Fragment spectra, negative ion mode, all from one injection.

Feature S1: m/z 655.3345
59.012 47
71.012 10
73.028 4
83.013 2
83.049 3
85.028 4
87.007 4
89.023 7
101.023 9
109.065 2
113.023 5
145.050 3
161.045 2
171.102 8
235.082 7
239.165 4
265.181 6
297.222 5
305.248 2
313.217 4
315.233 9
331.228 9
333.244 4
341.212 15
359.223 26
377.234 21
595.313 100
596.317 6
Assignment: Ion formula probably C33H51O13-. Estimated probability 0.63. Energy setting: 27.5.
Annotated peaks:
m/z 595.313 C31H47O11- loss of C2H4O2
m/z 377.234 C22H33O5-
m/z 359.223 C22H31O4-
m/z 341.212 C22H29O3-
m/z 333.244 C21H33O3-
m/z 331.228 C21H31O3-
m/z 315.233 C21H31O2-
m/z 313.217 C21H29O2-
m/z 297.222 C21H29O-
m/z 265.181 C16H25O3-
m/z 235.082 C9H15O7-

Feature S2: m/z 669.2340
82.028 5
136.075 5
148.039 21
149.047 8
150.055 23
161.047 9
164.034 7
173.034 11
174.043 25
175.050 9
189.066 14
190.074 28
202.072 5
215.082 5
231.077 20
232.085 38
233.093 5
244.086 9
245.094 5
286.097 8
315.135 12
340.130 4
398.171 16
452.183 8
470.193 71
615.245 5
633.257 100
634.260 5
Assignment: Precursor loses HCl to 633.257. Low-mass fragments fit 174.043 C7H4N5O-, 149.047 C6H5N4O-. Energy setting: 27.5.

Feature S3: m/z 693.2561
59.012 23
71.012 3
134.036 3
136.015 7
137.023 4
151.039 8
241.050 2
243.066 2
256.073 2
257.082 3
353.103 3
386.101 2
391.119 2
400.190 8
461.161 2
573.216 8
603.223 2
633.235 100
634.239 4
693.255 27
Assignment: Ion formula probably C37H41O13-. Estimated probability 0.83. Energy setting: 27.5.
Annotated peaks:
m/z 693.255 C37H41O13- (precursor)
m/z 633.235 C35H37O11- loss of C2H4O2

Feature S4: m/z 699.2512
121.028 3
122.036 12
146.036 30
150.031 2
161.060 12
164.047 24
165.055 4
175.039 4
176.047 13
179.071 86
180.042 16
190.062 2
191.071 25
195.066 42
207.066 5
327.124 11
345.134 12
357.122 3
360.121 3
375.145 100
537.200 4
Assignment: Precursor loses C12H20O10 to 375.145. Low-mass fragments fit 122.036 C5H4N3O-. Energy setting: 27.5.

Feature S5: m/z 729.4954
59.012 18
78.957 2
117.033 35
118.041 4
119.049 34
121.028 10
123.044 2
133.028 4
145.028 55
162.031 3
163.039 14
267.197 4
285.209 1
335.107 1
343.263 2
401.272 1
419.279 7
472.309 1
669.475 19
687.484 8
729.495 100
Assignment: Precursor loses C2H4O2 to 669.475. Low-mass fragments fit 118.041 C6H4N3-. Energy setting: 27.5.

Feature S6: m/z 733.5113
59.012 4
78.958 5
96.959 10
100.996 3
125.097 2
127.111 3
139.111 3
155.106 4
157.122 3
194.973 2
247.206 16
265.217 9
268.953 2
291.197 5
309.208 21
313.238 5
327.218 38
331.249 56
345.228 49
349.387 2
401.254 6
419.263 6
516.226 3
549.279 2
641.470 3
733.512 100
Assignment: Formula candidates: C40H69N4O8- (score 0.18, explains 83%). Energy setting: 27.5.

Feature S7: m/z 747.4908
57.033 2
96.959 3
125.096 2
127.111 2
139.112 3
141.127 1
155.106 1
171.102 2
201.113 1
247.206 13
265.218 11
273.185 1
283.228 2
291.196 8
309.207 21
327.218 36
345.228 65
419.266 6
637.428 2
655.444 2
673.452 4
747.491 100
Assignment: Formula candidates: C40H67N4O9- (score 0.15, explains 90%). Energy setting: 27.5.

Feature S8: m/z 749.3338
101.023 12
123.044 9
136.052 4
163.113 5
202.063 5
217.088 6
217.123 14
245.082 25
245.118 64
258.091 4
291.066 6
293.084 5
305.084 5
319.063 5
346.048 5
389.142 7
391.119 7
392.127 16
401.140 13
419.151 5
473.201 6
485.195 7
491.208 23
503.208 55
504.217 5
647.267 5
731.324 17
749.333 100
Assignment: Precursor loses H2O to 731.324. Low-mass fragments fit 163.113 C11H15O-. Formula candidates: C46H45N4O6- (score 0.20, explains 100%). Energy setting: 27.5.

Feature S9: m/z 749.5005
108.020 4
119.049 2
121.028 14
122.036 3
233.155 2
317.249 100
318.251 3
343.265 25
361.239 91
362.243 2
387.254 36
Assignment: Ion formula probably C46H69O8-. Estimated probability 0.76. Energy setting: 27.5.
Annotated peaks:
m/z 387.254 C24H35O4-
m/z 361.239 C22H33O4-
m/z 343.265 C23H35O2-
m/z 317.249 C21H33O2-

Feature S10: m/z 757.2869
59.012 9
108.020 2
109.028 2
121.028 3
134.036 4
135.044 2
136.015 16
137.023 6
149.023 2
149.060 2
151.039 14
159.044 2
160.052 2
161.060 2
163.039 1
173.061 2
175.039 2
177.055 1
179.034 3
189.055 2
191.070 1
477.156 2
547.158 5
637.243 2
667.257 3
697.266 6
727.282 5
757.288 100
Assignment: Precursor loses C2H4O2 to 697.266. Low-mass fragments fit 108.020 C4H2N3O-. Energy setting: 27.5.

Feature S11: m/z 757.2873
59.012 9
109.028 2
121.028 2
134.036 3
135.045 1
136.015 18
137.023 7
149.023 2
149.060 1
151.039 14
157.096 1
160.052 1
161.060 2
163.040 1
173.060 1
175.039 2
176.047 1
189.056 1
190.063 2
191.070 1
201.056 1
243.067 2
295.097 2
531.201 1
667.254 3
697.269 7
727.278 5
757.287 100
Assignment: Precursor loses CH2O to 727.278, C2H4O2 to 697.269. Formula candidates: C43H41N4O9- (score 0.09, explains 97%). Energy setting: 27.5.

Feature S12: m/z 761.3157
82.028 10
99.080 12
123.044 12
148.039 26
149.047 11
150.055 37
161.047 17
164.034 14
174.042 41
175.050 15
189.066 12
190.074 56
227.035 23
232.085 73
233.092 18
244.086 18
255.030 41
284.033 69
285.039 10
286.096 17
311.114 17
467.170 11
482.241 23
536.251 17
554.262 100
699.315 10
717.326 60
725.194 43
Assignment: Precursor loses CO2 to 717.326. Low-mass fragments fit 174.042 C7H4N5O-, 149.047 C6H5N4O-. Energy setting: 27.5.

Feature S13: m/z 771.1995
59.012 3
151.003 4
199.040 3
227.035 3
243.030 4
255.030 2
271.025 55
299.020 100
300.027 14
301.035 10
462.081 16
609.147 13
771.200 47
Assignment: [M-H]- of C33H40O21; a weak lead is Quercetin 3-galactoside-7-neohesperidoside, CC1OC(OC2C(Oc3cc(O)c4c(=O)c(OC5OC(CO)C(O)C(O)C5O)c(-c5ccc(O)c(O)c5)oc4c3)OC(CO)C(O)C2O)C(O)C(O)C1O or something close to it. Likely class: Flavonoids. Estimated probability 0.53. Energy setting: 27.5.
Annotated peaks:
m/z 771.200 C33H39O21- (precursor)
m/z 609.147 C27H29O16-
m/z 462.081 C21H18O12-•
m/z 301.035 C15H9O7-
m/z 300.027 C15H8O7-•
Possible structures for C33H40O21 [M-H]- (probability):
CC1OC(Oc2c(-c3ccc(O)c(O)c3)oc3cc(OC4OC(CO)C(O)C(O)C4O)cc(O)c3c2=O)C(OC2OC(CO)C(O)C(O)C2O)C(O)C1O (0.20)
CC1OC(OC2C(Oc3c(-c4ccc(O)c(O)c4)oc4cc(OC5OC(CO)C(O)C(O)C5O)cc(O)c4c3=O)OC(CO)C(O)C2O)C(O)C(O)C1O (0.15)
Quercetin 3-galactoside-7-neohesperidoside, CC1OC(OC2C(Oc3cc(O)c4c(=O)c(OC5OC(CO)C(O)C(O)C5O)c(-c5ccc(O)c(O)c5)oc4c3)OC(CO)C(O)C2O)C(O)C(O)C1O (0.13)
quercetin 3-rutinoside-7-galactoside, CC1OC(OCC2OC(Oc3c(-c4ccc(O)c(O)c4)oc4cc(OC5OC(CO)C(O)C(O)C5O)cc(O)c4c3=O)C(O)C(O)C2O)C(O)C(O)C1O (0.12)
something else (0.40)

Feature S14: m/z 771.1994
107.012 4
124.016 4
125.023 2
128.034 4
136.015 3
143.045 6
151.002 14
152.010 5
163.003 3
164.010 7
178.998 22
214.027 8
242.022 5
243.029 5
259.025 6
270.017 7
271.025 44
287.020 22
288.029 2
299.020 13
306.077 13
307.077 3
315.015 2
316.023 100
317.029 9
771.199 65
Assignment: [M-H]- of C33H40O21; a weak lead is Myricetin 3-(2G-rhamnosylrutinoside), CC1OC(OCC2OC(Oc3c(-c4cc(O)c(O)c(O)c4)oc4cc(O)cc(O)c4c3=O)C(OC3OC(C)C(O)C(O)C3O)C(O)C2O)C(O)C(O)C1O or something close to it. Likely class: Flavonoids. Estimated probability 0.52. Energy setting: 27.5.
Annotated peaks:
m/z 771.199 C33H39O21- (precursor)
m/z 316.023 C15H8O8-•
m/z 259.025 C13H7O6-

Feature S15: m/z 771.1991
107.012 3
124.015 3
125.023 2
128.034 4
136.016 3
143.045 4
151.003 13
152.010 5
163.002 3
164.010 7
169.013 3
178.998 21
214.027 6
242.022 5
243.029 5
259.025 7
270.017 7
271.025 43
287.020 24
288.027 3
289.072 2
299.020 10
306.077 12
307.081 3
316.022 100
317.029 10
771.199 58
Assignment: [M-H]- of C33H40O21; a weak lead is Myricetin 3-(2G-rhamnosylrutinoside), CC1OC(OCC2OC(Oc3c(-c4cc(O)c(O)c(O)c4)oc4cc(O)cc(O)c4c3=O)C(OC3OC(C)C(O)C(O)C3O)C(O)C2O)C(O)C(O)C1O or something close to it. Likely class: Flavonoids. Estimated probability 0.52. Energy setting: 27.5.
Annotated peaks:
m/z 771.199 C33H39O21- (precursor)
m/z 316.022 C15H8O8-•
m/z 259.025 C13H7O6-

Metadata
Source given for the study: Ginkgo biloba
Instrument: Q Exactive
Data set: Reference metabolome of Ginkgo biloba, several tissues, redundant spectra removed
